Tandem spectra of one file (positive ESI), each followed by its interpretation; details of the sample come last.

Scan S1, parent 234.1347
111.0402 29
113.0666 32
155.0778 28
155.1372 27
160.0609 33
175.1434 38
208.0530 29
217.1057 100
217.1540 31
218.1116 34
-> Composition C10H20NO5+; not identified further. This scan alone may not settle the call. Much of the strong signal is not assigned to this ion. RT 229 s.

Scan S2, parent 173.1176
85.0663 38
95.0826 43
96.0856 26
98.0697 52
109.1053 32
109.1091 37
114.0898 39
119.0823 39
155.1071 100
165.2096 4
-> Likely formula C9H16O3 ([M+H]+, ion C9H17O3+). Much of the strong signal is not assigned to this ion. RT 233 s.

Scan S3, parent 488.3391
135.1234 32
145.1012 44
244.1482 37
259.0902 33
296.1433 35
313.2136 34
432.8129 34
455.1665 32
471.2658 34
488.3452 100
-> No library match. No formula scored well. Low-mass fragments fit 145.1012 C11H13+. RT 236 s.

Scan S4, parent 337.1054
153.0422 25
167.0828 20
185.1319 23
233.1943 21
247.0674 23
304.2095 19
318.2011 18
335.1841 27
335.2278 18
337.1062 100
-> Ion formula probably C18H18NaO5+. This ion alone may not settle the call. Much of the strong signal is not assigned to this ion. RT 237 s.

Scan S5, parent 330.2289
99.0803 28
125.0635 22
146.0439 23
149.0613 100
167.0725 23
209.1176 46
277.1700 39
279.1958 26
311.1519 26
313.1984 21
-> Ion formula probably C17H32NO5+. This scan alone may not settle the call. Much of the strong signal is not assigned to this ion. RT 238 s.

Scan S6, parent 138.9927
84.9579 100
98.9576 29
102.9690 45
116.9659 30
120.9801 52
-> Probably not a sample metabolite as such: calcium adduct ion, CaCH7O5+. RT 240 s.

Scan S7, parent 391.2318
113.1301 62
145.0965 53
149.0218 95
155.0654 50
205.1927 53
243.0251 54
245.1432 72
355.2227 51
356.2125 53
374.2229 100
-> Ion formula probably C20H33F2O5+. This scan alone may not settle the call. Much of the strong signal is not assigned to this ion. RT 242 s.

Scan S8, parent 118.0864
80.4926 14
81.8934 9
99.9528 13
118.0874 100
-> Ion formula probably C5H12NO2+. This scan alone may not settle the call. RT 246 s.

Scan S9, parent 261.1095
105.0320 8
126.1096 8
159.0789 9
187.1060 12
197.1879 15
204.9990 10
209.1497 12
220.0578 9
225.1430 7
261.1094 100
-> Ion formula probably C13H18NaO4+. This scan alone may not settle the call. RT 248 s.

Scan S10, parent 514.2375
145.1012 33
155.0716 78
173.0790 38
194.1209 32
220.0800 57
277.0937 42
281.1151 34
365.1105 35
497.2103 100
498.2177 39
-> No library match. Candidate ion formulas, none certain: C27H36N3O5S+ 0.28. Neutral losses: NH3 to 497.2103. Low-mass fragments fit 145.1012 C11H13+. RT 248 s.

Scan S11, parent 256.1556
93.0736 11
105.0336 9 C7H5O+
118.0994 11
134.0924 8
149.0541 8
163.0762 100 C10H11O2+ (C3H11NO2 lost)
164.0738 9
201.1661 9
234.1057 9
239.1291 40 C13H19O4+ (NH3 lost)
-> Likely formula C13H18O4 ([M+NH4]+, ion C13H22NO4+). Likely class: Benzene and substituted derivatives. This scan alone may not settle the call. RT 249 s.

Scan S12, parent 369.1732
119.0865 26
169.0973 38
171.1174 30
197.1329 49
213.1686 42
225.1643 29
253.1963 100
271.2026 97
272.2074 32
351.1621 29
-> Tentatively dehydroepiandrosterone sulfate, CC12CCC3C(CC=C4CC(OS(=O)(=O)O)CCC43C)C1CCC2=O or a related isomer (C19H28O5S, [M+H]+). Much of the strong signal is not assigned to this ion. RT 250 s.

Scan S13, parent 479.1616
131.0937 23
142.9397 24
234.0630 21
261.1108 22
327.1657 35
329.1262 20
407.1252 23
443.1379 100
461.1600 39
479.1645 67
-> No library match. No formula scored well. Neutral losses: 2 H2O to 443.1379. RT 250 s.

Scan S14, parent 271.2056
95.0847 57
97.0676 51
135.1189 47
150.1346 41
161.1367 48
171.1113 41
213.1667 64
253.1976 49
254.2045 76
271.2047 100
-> Ion formula probably C19H27O+. May be an in-source fragment. Much of the strong signal is not assigned to this ion. RT 252 s.

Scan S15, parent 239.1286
97.9005 12
99.0783 13
105.0346 25 C7H5O+
117.0929 40
145.0103 13
151.0933 13
163.0747 100 C10H11O2+ (C3H8O2 lost)
164.0819 37
223.0880 13
239.1304 31
-> Likely formula C13H18O4 ([M+H]+, ion C13H19O4+). This scan alone may not settle the call. RT 255 s.
Structure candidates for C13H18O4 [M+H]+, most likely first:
- 1-(2-hydroxypropoxy)propan-2-yl benzoate, CC(O)COCC(C)OC(=O)c1ccccc1, p=0.37
- 1-(1-hydroxypropan-2-yloxy)propan-2-yl benzoate, CC(CO)OCC(C)OC(=O)c1ccccc1, p=0.08
- other, p=0.55

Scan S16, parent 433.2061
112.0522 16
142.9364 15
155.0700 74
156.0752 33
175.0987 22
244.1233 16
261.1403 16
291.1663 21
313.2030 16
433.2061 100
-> Composition C20H33O10+; not identified further. This scan alone may not settle the call. Much of the strong signal is not assigned to this ion. RT 256 s.

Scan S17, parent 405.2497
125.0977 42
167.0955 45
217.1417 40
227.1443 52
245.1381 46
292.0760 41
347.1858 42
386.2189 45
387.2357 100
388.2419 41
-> Composition C20H37O8+; not identified further. This scan alone may not settle the call. Much of the strong signal is not assigned to this ion. RT 258 s.

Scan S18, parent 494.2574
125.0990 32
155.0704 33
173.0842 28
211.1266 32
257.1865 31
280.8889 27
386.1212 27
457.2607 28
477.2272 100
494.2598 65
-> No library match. No formula scored well. Neutral losses: NH3 to 477.2272. RT 259 s.

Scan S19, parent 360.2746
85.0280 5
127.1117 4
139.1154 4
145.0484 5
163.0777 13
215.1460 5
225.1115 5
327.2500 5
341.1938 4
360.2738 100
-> Ion formula probably C19H38NO5+. RT 269 s.

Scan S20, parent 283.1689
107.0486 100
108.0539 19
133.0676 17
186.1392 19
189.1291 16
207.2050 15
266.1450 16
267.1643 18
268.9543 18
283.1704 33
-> Ion formula probably C19H23O2+. This scan alone may not settle the call. RT 269 s.

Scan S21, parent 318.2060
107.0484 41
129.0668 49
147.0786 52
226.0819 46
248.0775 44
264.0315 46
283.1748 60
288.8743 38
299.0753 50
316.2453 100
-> Ion formula probably C19H28NO3+. This scan alone may not settle the call. Much of the strong signal is not assigned to this ion. RT 269 s.

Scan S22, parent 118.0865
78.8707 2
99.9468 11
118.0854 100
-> Ion formula probably C5H12NO2+. This scan alone may not settle the call. RT 270 s.

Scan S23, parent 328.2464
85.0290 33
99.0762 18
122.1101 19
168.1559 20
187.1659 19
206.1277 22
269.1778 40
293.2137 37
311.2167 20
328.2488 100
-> Ion formula probably C18H34NO4+. This scan alone may not settle the call. Much of the strong signal is not assigned to this ion. RT 272 s.

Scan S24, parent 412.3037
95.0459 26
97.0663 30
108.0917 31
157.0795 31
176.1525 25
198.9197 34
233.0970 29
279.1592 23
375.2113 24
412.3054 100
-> Ion formula probably C23H42NO5+. This scan alone may not settle the call. Much of the strong signal is not assigned to this ion. RT 273 s.

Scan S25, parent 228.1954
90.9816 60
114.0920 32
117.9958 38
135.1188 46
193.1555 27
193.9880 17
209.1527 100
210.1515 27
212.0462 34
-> Ion formula probably C13H26NO2+. Much of the strong signal is not assigned to this ion. RT 274 s.

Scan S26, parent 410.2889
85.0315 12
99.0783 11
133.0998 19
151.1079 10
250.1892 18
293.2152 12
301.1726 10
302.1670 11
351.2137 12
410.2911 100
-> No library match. No formula scored well. Neutral losses: C3H9N to 351.2137. RT 279 s.

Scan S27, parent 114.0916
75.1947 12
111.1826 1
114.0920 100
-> Ion formula probably C6H12NO+. This scan alone may not settle the call. RT 284 s.

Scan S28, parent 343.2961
121.0974 5 C4H13N2O2+
161.0962 5 C11H13O+
183.1760 6
223.1741 6
240.2332 100 C15H30NO+
241.2361 17
281.2623 5
325.2358 5
327.1207 5
343.2932 17 C19H39N2O3+ (precursor)
-> Composition C19H39N2O3+; not identified further. Likely class: Carboxylic acids and derivatives. This scan alone may not settle the call. RT 284 s.

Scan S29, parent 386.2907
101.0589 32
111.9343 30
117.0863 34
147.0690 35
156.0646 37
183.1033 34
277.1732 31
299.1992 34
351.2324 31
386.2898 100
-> Ion formula probably C21H40NO5+. This scan alone may not settle the call. Much of the strong signal is not assigned to this ion. RT 286 s.

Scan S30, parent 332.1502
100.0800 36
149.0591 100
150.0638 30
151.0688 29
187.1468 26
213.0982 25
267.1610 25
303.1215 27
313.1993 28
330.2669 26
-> Ion formula probably C18H22NO5+. This scan alone may not settle the call. Much of the strong signal is not assigned to this ion. RT 287 s.

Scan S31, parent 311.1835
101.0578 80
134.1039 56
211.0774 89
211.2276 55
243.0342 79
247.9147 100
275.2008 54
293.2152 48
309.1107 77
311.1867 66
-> Ion formula probably C17H27O5+. The call may need more than this one scan. Much of the strong signal is not assigned to this ion. RT 288 s.

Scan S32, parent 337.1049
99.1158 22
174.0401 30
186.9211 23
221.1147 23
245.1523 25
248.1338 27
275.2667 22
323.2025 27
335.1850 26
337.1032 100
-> Ion formula probably C18H18NaO5+. This ion alone may not settle the call. Much of the strong signal is not assigned to this ion. RT 289 s.

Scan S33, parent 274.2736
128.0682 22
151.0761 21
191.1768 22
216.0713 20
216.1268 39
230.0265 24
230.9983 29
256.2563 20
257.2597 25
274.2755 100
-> Ion formula probably C16H36NO2+. This scan alone may not settle the call. Much of the strong signal is not assigned to this ion. RT 289 s.

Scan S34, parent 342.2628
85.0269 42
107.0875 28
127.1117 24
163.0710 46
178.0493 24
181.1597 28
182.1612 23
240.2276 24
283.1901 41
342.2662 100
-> Composition C19H36NO4+; not identified further. This scan alone may not settle the call. RT 293 s.

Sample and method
Organism: Homo sapiens
Acquired on: maXis
This injection: time: week 8; material: skin swab, Armpit; clinical group: healthy; method: C18 positive ESI, maXis Q-TOF; treatment: personal products resumed
Study: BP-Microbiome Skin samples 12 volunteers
